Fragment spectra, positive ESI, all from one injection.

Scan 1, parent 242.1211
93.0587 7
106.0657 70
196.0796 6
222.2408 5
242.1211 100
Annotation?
Ion C12H20NO2S+, likely [M+H]+ of C12H19NO2S; structure open. This scan alone may not settle the call. (p = 0.71). Elutes at 13.0 min. CE 40.
Assigned peaks: 93.0587 C6H7N+•; 106.0657 C7H8N+; 196.0796 C10H14NOS+ loss of C2H6O; 242.1211 C12H20NO2S+ precursor

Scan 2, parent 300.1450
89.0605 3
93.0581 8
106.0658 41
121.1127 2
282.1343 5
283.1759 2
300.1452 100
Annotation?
Tentative formulas, best first: C14H22NO6+, score 0.69. If right, neutral C14H21NO6, [M+H]+. Under C14H22NO6+: assigned ions: 106.0658 C7H8N+, 89.0605 C4H9O2+. Elutes at 13.1 min. CE 40.

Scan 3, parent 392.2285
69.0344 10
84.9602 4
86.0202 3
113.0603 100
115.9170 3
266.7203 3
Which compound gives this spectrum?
Best ion formula, uncertain: C18H34NO8+. (p = 0.84). Elutes at 13.1 min. CE 40.
Assigned peaks: 69.0344 C4H5O+; 113.0603 C6H9O2+
Ranked candidates for C18H30O8 [M+NH4]+: C=C(C)C(=O)OCCOCCOCCOCCOCCOC(=O)C(=C)C 0.10; something else 0.90

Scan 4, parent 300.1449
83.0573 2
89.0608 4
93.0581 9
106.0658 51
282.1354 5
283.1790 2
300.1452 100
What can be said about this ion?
Tentative formulas, best first: C14H22NO6+, score 0.79. If right, neutral C14H21NO6, [M+H]+. Under C14H22NO6+: assigned ions: 282.1354 C14H20NO5+, 106.0658 C7H8N+, 89.0608 C4H9O2+. Elutes at 13.1 min. CE 40.

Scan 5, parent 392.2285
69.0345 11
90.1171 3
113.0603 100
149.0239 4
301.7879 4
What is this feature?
[M+NH4]+ of C18H30O8; a weak lead is C=C(C)C(=O)OCCOCCOCCOCCOCCOC(=O)C(=C)C or something close to it. (p = 0.52). Elutes at 13.2 min. CE 40.
Assigned peaks: 69.0345 C4H5O+; 113.0603 C6H9O2+
Ranked candidates for C18H30O8 [M+NH4]+: C=C(C)C(=O)OCCOCCOCCOCCOCCOC(=O)C(=C)C 0.37; something else 0.63

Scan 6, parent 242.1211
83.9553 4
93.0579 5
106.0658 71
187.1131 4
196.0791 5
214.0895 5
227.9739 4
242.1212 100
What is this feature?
Ion C12H20NO2S+, likely [M+H]+ of C12H19NO2S; structure open. This scan alone may not settle the call. (p = 0.71). Elutes at 13.2 min. CE 40.
Assigned peaks: 106.0658 C7H8N+; 242.1212 C12H20NO2S+ precursor

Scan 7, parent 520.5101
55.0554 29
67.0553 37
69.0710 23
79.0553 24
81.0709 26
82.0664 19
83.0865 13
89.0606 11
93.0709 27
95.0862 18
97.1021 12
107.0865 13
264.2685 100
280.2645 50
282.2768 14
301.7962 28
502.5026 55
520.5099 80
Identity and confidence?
The ion is C34H66NO2+. (p = 0.99). Elutes at 13.2 min. CE 40.
Assigned peaks: 55.0554 C4H7+; 67.0553 C5H7+; 69.0710 C5H9+; 79.0553 C6H7+; 81.0709 C6H9+; 82.0664 C5H8N+; 83.0865 C6H11+; 93.0709 C7H9+; 95.0862 C7H11+; 97.1021 C7H13+; 107.0865 C8H11+; 280.2645 C18H34NO+; 502.5026 C34H64NO+ loss of H2O; 520.5099 C34H66NO2+ precursor

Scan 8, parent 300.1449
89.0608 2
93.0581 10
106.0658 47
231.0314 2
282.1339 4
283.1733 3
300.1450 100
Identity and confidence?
Tentative formulas, best first: C14H22NO6+, score 0.75. If right, neutral C14H21NO6, [M+H]+. Under C14H22NO6+: assigned ions: 106.0658 C7H8N+, 89.0608 C4H9O2+. Elutes at 13.2 min. CE 40.

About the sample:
Species: Homo sapiens; Rickettsia parkeri
MS platform: Thermo Q Exactive HF hybrid Orbitrap
Run details: treatment: Rickettsia parkeri infection; time: 4 days; strain: A549; material: A549 cells
Title: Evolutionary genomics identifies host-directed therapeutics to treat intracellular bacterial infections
